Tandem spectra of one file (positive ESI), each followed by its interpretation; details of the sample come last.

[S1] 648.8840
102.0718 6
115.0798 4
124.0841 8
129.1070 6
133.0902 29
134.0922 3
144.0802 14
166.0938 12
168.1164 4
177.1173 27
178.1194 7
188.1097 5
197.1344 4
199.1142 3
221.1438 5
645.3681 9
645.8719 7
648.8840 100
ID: Fragments with one fitting formula: 144.0802 C10H10N+. Elutes at 307 s.

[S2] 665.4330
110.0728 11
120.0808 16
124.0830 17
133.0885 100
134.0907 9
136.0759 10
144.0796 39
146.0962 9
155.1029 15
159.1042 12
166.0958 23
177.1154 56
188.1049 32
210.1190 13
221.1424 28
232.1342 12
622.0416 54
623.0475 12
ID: Fragments with one fitting formula: 146.0962 C10H12N+, 120.0808 C8H10N+. Possible markers: 120.0808 (phenylalanine immonium). Elutes at 310 s.

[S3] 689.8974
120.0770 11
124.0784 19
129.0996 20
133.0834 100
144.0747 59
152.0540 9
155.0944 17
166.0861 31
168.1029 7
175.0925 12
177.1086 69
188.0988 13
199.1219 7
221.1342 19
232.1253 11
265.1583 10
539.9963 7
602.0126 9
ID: Fragments with one fitting formula: 168.1029 C9H14NO2+. Elutes at 312 s.

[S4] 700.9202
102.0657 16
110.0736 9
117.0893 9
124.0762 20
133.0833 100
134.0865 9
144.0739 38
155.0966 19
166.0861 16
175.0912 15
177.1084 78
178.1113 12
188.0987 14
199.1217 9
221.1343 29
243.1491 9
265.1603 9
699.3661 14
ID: Fragments with one fitting formula: 124.0762 C7H10NO+. Elutes at 315 s.

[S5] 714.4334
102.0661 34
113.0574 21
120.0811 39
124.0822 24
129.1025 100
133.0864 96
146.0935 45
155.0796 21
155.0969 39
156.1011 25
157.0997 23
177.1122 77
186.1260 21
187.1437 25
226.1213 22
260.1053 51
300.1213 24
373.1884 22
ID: Fragments with one fitting formula: 120.0811 C8H10N+. Possible markers: 120.0811 (phenylalanine immonium). Elutes at 318 s.

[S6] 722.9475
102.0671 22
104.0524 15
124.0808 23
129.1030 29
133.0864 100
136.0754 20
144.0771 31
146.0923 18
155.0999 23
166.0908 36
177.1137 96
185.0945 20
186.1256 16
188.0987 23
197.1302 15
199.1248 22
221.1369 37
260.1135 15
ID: Fragments with one fitting formula: 129.1030 C6H13N2O+. Elutes at 318 s.

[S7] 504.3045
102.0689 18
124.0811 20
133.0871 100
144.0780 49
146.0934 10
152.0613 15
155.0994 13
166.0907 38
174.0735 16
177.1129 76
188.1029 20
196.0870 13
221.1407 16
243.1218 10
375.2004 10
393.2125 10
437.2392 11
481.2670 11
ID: Tentative composition C21H46NO12+. This scan alone may not settle the call. Estimated probability 0.84. Elutes at 319 s.
Fragment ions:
- 177.1129 C8H17O4+
- 243.1218 C12H19O5+
- 375.2004 C18H31O8+ (loss of C3H15NO4)
- 393.2125 C18H33O9+ (loss of C3H13NO3)
- 437.2392 C20H37O10+ (loss of CH9NO2)

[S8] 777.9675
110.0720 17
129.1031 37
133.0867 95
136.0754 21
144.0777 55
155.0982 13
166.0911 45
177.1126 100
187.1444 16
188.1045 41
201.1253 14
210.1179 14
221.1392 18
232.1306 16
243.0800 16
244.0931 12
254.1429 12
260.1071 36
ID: Fragments with one fitting formula: 129.1031 C6H13N2O+. Elutes at 322 s.

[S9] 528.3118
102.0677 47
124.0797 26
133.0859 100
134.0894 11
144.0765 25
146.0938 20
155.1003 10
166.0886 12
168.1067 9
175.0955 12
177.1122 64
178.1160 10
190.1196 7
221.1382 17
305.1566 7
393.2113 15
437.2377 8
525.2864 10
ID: Likely formula C22H45N3O11 ([M+H]+, ion C22H46N3O11+). Estimated probability 0.75. Elutes at 324 s.
Fragment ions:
- 133.0859 C6H13O3+
- 144.0765 C5H10N3O2+
- 175.0955 C8H15O4+
- 177.1122 C8H17O4+
- 221.1382 C10H21O5+
- 393.2113 C18H33O9+ (loss of C4H13N3O2)
- 437.2377 C20H37O10+ (loss of C2H9N3O)
Ranked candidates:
- [N-]=[N+]=NCCOCCOCCOCCOCCOCCOCCOCCOCCOCCOCCO as [M+H]+ (42%)
- [N-]=[N+]=C1COCCOCCOCCOCCOCCOCCOCCOCCOCCOCCO1 as [M+NH4]+ (in silico) (6%)
- something else (52%)

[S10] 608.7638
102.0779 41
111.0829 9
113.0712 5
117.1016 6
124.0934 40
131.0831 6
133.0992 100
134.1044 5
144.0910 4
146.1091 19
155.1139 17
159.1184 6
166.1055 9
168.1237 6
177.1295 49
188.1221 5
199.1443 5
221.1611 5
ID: Fragments with one fitting formula: 117.1016 C5H13N2O+, 113.0712 C5H9N2O+. Elutes at 336 s.

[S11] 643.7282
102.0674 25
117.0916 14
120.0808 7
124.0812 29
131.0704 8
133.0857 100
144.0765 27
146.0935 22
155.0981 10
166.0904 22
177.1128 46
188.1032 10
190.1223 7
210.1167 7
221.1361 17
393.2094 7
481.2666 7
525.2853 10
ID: Fragments with one fitting formula: 120.0808 C8H10N+, 117.0916 C6H13O2+. Elutes at 340 s.

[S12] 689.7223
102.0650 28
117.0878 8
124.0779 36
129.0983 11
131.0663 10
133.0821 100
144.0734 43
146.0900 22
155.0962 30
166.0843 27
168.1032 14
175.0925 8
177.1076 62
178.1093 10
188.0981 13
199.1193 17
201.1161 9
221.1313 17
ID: Fragments with one fitting formula: 102.0650 C3H8N3O+. Elutes at 345 s.

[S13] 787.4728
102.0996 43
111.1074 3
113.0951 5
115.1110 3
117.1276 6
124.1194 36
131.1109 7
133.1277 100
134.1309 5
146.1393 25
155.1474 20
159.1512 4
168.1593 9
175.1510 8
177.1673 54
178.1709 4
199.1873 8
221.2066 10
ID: Fragments with one fitting formula: 146.1393 C5H16N5+, 117.1276 C7H17O+. Elutes at 372 s.

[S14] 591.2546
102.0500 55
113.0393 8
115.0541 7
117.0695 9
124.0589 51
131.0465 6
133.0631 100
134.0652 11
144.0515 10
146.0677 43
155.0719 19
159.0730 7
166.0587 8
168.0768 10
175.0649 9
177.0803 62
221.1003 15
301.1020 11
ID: Fragments with one fitting formula: 117.0695 C9H9+, 115.0541 C9H7+, 113.0393 C9H5+. Elutes at 390 s.

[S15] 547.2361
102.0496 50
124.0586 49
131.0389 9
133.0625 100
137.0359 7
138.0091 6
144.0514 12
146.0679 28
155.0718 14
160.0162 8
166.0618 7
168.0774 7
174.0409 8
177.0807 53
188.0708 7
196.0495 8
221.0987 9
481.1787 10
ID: Unassigned. Elutes at 390 s.

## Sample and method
Organism or sample type: Homo sapiens
Instrument: maXis
Preparation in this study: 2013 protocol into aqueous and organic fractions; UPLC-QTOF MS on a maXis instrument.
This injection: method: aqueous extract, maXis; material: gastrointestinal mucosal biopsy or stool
Study: Human dataset
